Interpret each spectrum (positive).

MsmsSpectrum(spectrum="S1", precursor=402.1934, peak_list={148.058: 100, 84.080: (88, "C5H10N+"), 130.049: (50, "C5H8NO3+"), 84.045: (44, "C4H6NO+"), 235.093: (37, "C11H13N3O3+•"), 102.054: (36, "C4H8NO2+"), 314.134: (32, "C16H18N4O3+•"), 215.135: 28, 129.104: 27, 199.078: (22, "C13H10FN+•"), 332.145: (21, "C20H17FN4+•"), 240.134: (20, "C11H18N3O3+ loss of C9H7FN2"), 258.137: 17, 217.122: 16, 236.094: 15, 373.167: (15, "C19H22FN4O3+ loss of CH3N"), 306.667: 14, 217.081: 14})
Interpretation: Best ion formula, uncertain: C20H25FN5O3+. (p = 0.54). Retention 0.7 min.

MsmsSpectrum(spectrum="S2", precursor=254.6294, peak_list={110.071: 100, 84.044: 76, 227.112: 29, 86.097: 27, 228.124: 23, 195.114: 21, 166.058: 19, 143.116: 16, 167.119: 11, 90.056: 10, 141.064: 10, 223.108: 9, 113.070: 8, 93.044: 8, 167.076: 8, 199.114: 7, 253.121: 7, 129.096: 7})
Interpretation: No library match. Formula: undetermined. Retention 0.7 min.

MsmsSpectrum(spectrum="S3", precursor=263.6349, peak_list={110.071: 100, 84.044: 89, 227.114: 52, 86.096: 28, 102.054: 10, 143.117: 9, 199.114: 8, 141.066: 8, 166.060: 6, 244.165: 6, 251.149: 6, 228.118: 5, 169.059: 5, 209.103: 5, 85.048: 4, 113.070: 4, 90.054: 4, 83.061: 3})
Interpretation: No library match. Formula: undetermined. Retention 0.7 min.

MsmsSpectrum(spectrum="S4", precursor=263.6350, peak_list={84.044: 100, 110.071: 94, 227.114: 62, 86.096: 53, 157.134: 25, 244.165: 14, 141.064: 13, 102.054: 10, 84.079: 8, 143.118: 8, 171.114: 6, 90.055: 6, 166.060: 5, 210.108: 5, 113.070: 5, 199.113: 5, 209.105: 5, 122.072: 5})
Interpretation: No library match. Formula: undetermined. Retention 0.7 min.

MsmsSpectrum(spectrum="S5", precursor=229.1546, peak_list={229.155: (100, "C11H21N2O3+ precursor"), 211.108: 29, 86.096: (28, "C5H12N+ loss of C6H9NO3"), 116.070: (27, "C5H10NO2+ loss of C6H11NO"), 141.102: (10, "C7H13N2O+ loss of C4H8O2"), 169.097: (7, "C8H13N2O2+ loss of C3H8O"), 212.110: 4, 113.107: (4, "C6H13N2+ loss of C5H8O3"), 183.149: (4, "C10H19N2O+ loss of CH2O2"), 85.039: (3, "C3H5N2O+ loss of C8H16O2"), 117.075: 2, 87.099: 2, 132.100: 1, 169.068: 1, 155.118: 1})
Interpretation: The ion is C11H21N2O3+. Class: Carboxylic acids and derivatives. (p = 0.98). Retention 0.7 min.

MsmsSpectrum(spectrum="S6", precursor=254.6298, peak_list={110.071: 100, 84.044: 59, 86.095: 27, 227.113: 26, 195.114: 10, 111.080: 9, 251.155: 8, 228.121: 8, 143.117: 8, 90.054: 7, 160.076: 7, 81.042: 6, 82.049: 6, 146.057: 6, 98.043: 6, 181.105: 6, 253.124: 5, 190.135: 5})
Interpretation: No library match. Formula: undetermined. Retention 0.7 min.

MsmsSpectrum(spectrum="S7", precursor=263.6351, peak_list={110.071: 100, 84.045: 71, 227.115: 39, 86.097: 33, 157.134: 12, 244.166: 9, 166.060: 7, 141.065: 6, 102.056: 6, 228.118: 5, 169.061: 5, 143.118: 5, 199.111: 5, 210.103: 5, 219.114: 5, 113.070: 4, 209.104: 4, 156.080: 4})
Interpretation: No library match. Formula: undetermined. Retention 0.7 min.

MsmsSpectrum(spectrum="S8", precursor=229.1547, peak_list={229.155: (100, "C11H21N2O3+ precursor"), 211.108: 100, 86.096: (40, "C5H12N+ loss of C6H9NO3"), 141.102: (29, "C7H13N2O+ loss of C4H8O2"), 116.071: (27, "C5H10NO2+ loss of C6H11NO"), 169.097: (17, "C8H13N2O2+ loss of C3H8O"), 113.107: (10, "C6H13N2+ loss of C5H8O3"), 212.109: 8, 85.039: (5, "C3H5N2O+ loss of C8H16O2"), 113.035: 3, 183.148: 2, 142.105: 2})
Interpretation: The ion is C11H21N2O3+. Class: Carboxylic acids and derivatives. (p = 0.98). Retention 0.7 min.

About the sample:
Organism listed for the study: Homo sapiens
Acquired on: maXis
Method: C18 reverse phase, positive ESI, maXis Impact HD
Material: culture supernatant
Extract: SPE, 100% methanol elution
Strain: Staphylococcus epidermidis W23144
Medium: tryptic soy broth
Setting: aerobic
Data set: HMP cultures full set
Tags: bacteria, cultures, gut
